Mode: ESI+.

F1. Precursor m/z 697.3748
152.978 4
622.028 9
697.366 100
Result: Ion formula probably C37H51N4O9+. What was isolated is the M+2 isotope of that ion. Elutes at 1.2 min.

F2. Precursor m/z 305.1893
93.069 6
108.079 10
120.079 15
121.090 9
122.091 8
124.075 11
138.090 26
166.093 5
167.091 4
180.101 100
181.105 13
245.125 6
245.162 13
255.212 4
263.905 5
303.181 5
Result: Ion formula probably C17H25N2O3+. This scan alone may not settle the call. Elutes at 2.2 min.
Assigned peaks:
- 93.069 C7H9+
- 120.079 C8H10N+
- 124.075 C7H10NO+
- 138.090 C8H12NO+
- 180.101 C10H14NO2+
- 245.162 C15H21N2O+

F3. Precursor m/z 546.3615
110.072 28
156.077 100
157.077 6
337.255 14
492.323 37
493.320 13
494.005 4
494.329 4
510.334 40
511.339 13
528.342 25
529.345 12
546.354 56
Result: [M+H]+ of C30H47N3O6; probably His-CA, CC(CCC(=O)NC(Cc1cnc[nH]1)C(=O)O)C1CCC2C3C(O)CC4CC(O)CCC4(C)C3CC(O)C12C or a near isomer. Likely class: Steroids and steroid derivatives. Elutes at 3.2 min.
Assigned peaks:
- 110.072 C5H8N3+
- 156.077 C6H10N3O2+
- 492.323 C30H42N3O3+
- 510.334 C30H44N3O4+
- 528.342 C30H46N3O5+
- 546.354 precursor
Possible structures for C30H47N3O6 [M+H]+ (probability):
- His-CA, CC(CCC(=O)NC(Cc1cnc[nH]1)C(=O)O)C1CCC2C3C(O)CC4CC(O)CCC4(C)C3CC(O)C12C (0.26)
- CC(CCC(=O)c1ncc(CC(N)C(=O)O)[nH]1)C1CCC2C3C(O)CC4CC(O)CCC4(C)C3CC(O)C12C (0.06)
- none of these (0.68)

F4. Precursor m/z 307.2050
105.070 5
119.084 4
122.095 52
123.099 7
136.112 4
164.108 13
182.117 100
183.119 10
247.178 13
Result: Ion formula probably C17H27N2O3+. Elutes at 3.3 min.
Assigned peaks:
- 105.070 C8H9+
- 119.084 C9H11+
- 122.095 C8H12N+
- 136.112 C9H14N+
- 164.108 C10H14NO+
- 182.117 C10H16NO2+
- 247.178 C15H23N2O+

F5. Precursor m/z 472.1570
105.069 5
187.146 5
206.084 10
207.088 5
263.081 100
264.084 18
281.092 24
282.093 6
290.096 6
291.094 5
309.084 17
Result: C26H22N3O6+; most likely C26H21N3O6 as [M+H]+. No structure assigned. Elutes at 4.0 min.
Assigned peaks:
- 105.069 C8H9+
- 263.081 C16H11N2O2+
- 281.092 C16H13N2O3+
- 290.096 C22H12N+
- 309.084 C17H13N2O4+
Possible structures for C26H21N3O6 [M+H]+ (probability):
- O=C(NC(Cc1ccc(O)cc1)C(=O)O)c1cc2c([nH]c3ccccc32)c(-c2ccc(CO)o2)n1 (in silico) (0.21)
- none of these (0.79)

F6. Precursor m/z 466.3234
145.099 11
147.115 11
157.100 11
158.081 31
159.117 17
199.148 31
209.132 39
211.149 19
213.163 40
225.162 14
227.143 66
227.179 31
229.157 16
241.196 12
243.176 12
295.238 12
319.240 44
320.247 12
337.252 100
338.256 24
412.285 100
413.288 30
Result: Tentatively glycocholic acid, CC(CCC(=O)NCC(=O)O)C1CCC2C3C(O)CC4CC(O)CCC4(C)C3CC(O)C12C (C26H43NO6, [M+H]+). Likely class: Steroids and steroid derivatives. Elutes at 4.0 min.
Assigned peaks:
- 147.115 C11H15+
- 157.100 C12H13+
- 158.081 C7H12NO3+
- 159.117 C12H15+
- 199.148 C15H19+
- 209.132 C16H17+
- 211.149 C16H19+
- 213.163 C16H21+
- 225.162 C17H21+
- 227.143 C16H19O+
- 227.179 C17H23+
- 229.157 C16H21O+
- 241.196 C18H25+
- 243.176 C17H23O+
- 319.240 C24H31+
- 320.247 C16H34NO5+
- 337.252 C24H33O+
- 412.285 C26H38NO3+
Possible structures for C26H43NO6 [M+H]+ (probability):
- glycocholic acid, CC(CCC(=O)NCC(=O)O)C1CCC2C3C(O)CC4CC(O)CCC4(C)C3CC(O)C12C (0.52)
- none of these (0.48)

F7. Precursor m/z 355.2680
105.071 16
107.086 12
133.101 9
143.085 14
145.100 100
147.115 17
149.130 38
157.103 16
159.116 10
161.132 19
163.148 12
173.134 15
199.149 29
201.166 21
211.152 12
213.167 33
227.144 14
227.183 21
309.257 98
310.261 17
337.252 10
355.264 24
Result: Tentatively 12-Ketolithocholic acid, CC(CCC(=O)O)C1CCC2C3CCC4CC(O)CCC4(C)C3CC(=O)C12C or a related isomer (C24H38O4, [M+H-2H2O]+). Likely class: Steroids and steroid derivatives. Elutes at 5.5 min.
Assigned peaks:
- 105.071 C8H9+
- 107.086 C8H11+
- 133.101 C10H13+
- 143.085 C11H11+
- 145.100 C11H13+
- 147.115 C11H15+
- 159.116 C12H15+
- 161.132 C12H17+
- 163.148 C12H19+
- 173.134 C13H17+
- 199.149 C15H19+
- 201.166 C15H21+
- 227.144 C16H19O+
- 309.257 C23H33+
- 337.252 C24H33O+
- 355.264 precursor
Possible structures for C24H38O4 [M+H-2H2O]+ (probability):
- 12-Ketolithocholic acid, CC(CCC(=O)O)C1CCC2C3CCC4CC(O)CCC4(C)C3CC(=O)C12C (0.39)
- none of these (0.61)

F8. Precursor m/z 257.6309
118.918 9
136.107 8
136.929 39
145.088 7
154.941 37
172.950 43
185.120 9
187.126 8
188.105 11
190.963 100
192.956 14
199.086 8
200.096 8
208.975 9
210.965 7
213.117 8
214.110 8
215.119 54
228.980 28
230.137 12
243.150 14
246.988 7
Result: Reads as inorganic or metal-containing ion. This scan alone may not settle the call. Elutes at 6.3 min.

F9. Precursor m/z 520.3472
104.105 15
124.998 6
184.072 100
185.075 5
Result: C26H51NO7P+; most likely C26H50NO7P as [M+H]+. No structure assigned. Likely class: Glycerophospholipids. Elutes at 6.6 min.
Assigned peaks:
- 104.105 C5H14NO+
- 124.998 C2H6O4P+
- 184.072 C5H15NO4P+

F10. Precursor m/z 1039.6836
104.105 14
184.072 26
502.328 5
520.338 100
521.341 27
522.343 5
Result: Ion formula probably C52H101N2O14P2+. This scan alone may not settle the call. Some main peaks are unassigned, so the spectrum may be mixed. Elutes at 6.6 min.

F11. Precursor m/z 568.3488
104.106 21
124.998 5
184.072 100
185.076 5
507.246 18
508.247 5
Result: Probably LPC 22:6, C30H50NO7P, as [M+H]+. Elutes at 6.7 min.
Assigned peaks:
- 104.106 C5H14NO+
- 124.998 C2H6O4P+
- 184.072 C5H15NO4P+

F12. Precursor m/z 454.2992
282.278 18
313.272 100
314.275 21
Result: Tentatively the lipid LPE 16:0 (C21H44NO7P, [M+H]+). Elutes at 7.0 min.
Assigned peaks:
- 282.278 C18H36NO+
- 313.272 C19H37O3+

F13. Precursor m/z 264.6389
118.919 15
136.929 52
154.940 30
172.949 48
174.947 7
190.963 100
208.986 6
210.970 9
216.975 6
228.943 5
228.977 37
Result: Reads as inorganic or metal-containing ion. Elutes at 7.0 min.

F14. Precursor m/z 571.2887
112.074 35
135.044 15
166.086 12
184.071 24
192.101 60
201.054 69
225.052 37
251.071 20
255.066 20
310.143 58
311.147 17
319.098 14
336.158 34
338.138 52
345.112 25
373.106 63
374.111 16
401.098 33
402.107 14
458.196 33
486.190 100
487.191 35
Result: Tentatively O=C(C1C=CC(c2ccc3c(c2)OCO3)C(C=Cc2ccc3c(c2)OCO3)C1C(=O)N1CCCCC1)N1CCCCC1 or a related isomer (C34H38N2O6, [M+H]+). Likely class: Benzodioxoles. Elutes at 7.5 min.
Assigned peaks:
- 112.074 C6H10NO+
- 135.044 C8H7O2+
- 166.086 C9H12NO2+
- 192.101 C11H14NO2+
- 201.054 C12H9O3+
- 251.071 C16H11O3+
- 255.066 C15H11O4+
- 310.143 C19H20NO3+
- 319.098 C20H15O4+
- 336.158 C21H22NO3+
- 338.138 C20H20NO4+
- 373.106 C23H17O5+
- 401.098 C24H17O6+
- 458.196 C28H28NO5+
- 486.190 C29H28NO6+
Possible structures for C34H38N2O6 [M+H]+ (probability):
- O=C(C1C=CC(c2ccc3c(c2)OCO3)C(C=Cc2ccc3c(c2)OCO3)C1C(=O)N1CCCCC1)N1CCCCC1 (0.16)
- O=C(C1C=CC(c2ccc3c(c2)OCO3)C(C(=O)N2CCCCC2)C1C=Cc1ccc2c(c1)OCO2)N1CCCCC1 (0.13)
- Pipercyclobutanamide A(rel), O=C(C=CC1C(C=Cc2ccc3c(c2)OCO3)C(C(=O)N2CCCCC2)C1c1ccc2c(c1)OCO2)N1CCCCC1 (0.05)
- O=C(C=CC1C(c2ccc3c(c2)OCO3)C=CC(C(=O)N2CCCCC2)C1c1ccc2c(c1)OCO2)N1CCCCC1 (0.05)
- O=C(C1C(C=Cc2ccc3c(c2)OCO3)C(C=Cc2ccc3c(c2)OCO3)C1C(=O)N1CCCCC1)N1CCCCC1 (0.03)
- none of these (0.58)

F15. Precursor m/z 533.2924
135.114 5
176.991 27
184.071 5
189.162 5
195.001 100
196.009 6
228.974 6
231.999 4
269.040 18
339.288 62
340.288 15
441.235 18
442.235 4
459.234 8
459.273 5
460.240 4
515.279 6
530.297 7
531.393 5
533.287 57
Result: Ion formula probably C26H46O9P+. Another ion of the same compound would help confirm this. Elutes at 7.5 min.
Assigned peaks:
- 189.162 C14H21+
- 228.974 C4H6O9P+
- 339.288 C21H39O3+
- 441.235 C23H38O6P+
- 515.279 C26H44O8P+
- 533.287 precursor

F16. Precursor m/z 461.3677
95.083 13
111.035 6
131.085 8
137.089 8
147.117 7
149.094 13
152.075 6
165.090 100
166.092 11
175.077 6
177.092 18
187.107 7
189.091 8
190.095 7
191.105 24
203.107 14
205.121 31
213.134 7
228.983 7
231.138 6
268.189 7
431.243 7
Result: Ion formula probably C29H49O4+. This scan alone may not settle the call. Elutes at 7.6 min.
Assigned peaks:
- 131.085 C10H11+
- 147.117 C11H15+
- 149.094 C10H13O+
- 165.090 C10H13O2+
- 175.077 C11H11O2+
- 177.092 C11H13O2+
- 189.091 C12H13O2+
- 191.105 C12H15O2+
- 203.107 C13H15O2+
- 205.121 C13H17O2+
- 231.138 C15H19O2+
Possible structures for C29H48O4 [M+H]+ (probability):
- 13'-carboxy-alpha-tocopherol, Cc1c(C)c2c(c(C)c1O)CCC(C)(CCCC(C)CCCC(C)CCCC(C)C(=O)O)O2 (0.30)
- none of these (0.70)

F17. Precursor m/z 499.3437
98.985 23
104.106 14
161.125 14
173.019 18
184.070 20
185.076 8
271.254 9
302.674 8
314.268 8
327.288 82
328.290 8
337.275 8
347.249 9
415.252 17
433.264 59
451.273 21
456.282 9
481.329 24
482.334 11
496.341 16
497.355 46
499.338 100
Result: Ion formula probably C31H47O5+. Another ion of the same compound would help confirm this. Elutes at 7.8 min.

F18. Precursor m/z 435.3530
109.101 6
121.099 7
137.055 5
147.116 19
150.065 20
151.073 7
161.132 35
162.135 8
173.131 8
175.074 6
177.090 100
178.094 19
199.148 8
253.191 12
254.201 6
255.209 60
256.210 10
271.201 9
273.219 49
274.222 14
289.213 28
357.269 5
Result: Ion formula probably C27H47O4+. Elutes at 8.8 min.
Assigned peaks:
- 109.101 C8H13+
- 147.116 C11H15+
- 161.132 C12H17+
- 173.131 C13H17+
- 175.074 C11H11O2+
- 177.090 C11H13O2+
- 199.148 C15H19+
- 273.219 C19H29O+
- 289.213 C19H29O2+
Possible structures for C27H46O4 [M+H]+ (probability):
- CC(CO)CCC1(O)OC2CC3C4CCC5CC(O)CCC5(C)C4CCC3(C)C2C1C (0.12)
- CC(C)CCC(O)C(C)(O)C1CCC2C3CC(=O)C4CC(O)CCC4(C)C3CCC21C (0.04)
- none of these (0.84)

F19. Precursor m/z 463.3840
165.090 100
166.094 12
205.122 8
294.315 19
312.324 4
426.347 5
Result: C29H51O4+; most likely C29H50O4 as [M+H]+. No structure assigned. Elutes at 8.9 min.
Assigned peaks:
- 165.090 C10H13O2+
- 205.122 C13H17O2+
Possible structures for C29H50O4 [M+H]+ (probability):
- Cc1c(C)c2c(c(C)c1O)CCC(C)(CCCC(C)CCCC(C)(O)CCCC(C)(C)O)O2 (0.30)
- Cc1c(C)c2c(c(C)c1O)CCC(C)(CCCC(C)CC(O)CC(C)CCCC(C)(C)O)O2 (0.04)
- none of these (0.66)

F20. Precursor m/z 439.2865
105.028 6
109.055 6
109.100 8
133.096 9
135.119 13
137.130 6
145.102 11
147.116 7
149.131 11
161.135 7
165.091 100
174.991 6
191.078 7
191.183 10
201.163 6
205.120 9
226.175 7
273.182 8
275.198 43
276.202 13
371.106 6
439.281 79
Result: Ion formula probably C21H44O7P+. This scan alone may not settle the call. Elutes at 9.3 min.
Assigned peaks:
- 109.100 C8H13+
- 145.102 C11H13+
- 147.116 C11H15+
- 149.131 C11H17+
- 165.091 C10H13O2+
- 201.163 C15H21+
- 205.120 C13H17O2+
- 273.182 C18H25O2+
- 275.198 C18H27O2+
- 439.281 precursor
Possible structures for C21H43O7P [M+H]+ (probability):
- CCCCCCCCCCCCCCCC(=O)OCC(O)COP(=O)(O)OCC (0.44)
- none of these (0.56)

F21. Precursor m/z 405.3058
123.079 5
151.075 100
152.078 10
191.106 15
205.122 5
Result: [M+H]+ of C25H40O4; probably 11'-Carboxy-gamma-chromanol, Cc1c(O)cc2c(c1C)OC(C)(CCCC(C)CCCC(C)CCC(=O)O)CC2 or a near isomer. Likely class: Prenol lipids. Elutes at 9.6 min.
Assigned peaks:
- 123.079 C8H11O+
- 151.075 C9H11O2+
- 191.106 C12H15O2+
- 205.122 C13H17O2+
Possible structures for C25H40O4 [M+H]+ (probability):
- 11'-Carboxy-gamma-chromanol, Cc1c(O)cc2c(c1C)OC(C)(CCCC(C)CCCC(C)CCC(=O)O)CC2 (0.71)
- none of these (0.29)

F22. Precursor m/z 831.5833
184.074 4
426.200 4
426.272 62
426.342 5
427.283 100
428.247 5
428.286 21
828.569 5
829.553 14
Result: Ion formula probably C50H80NaO8+. Another ion of the same compound would help confirm this. Elutes at 9.7 min.

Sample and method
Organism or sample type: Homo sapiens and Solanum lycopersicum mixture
Instrument: maXis
Sample: extract: 70/30 methanol/water, SPE Oasis HLB; serum percent: 25; material: mixture of human serum (NIST SRM 1950), human fecal extracts and tomato seedling extract
Data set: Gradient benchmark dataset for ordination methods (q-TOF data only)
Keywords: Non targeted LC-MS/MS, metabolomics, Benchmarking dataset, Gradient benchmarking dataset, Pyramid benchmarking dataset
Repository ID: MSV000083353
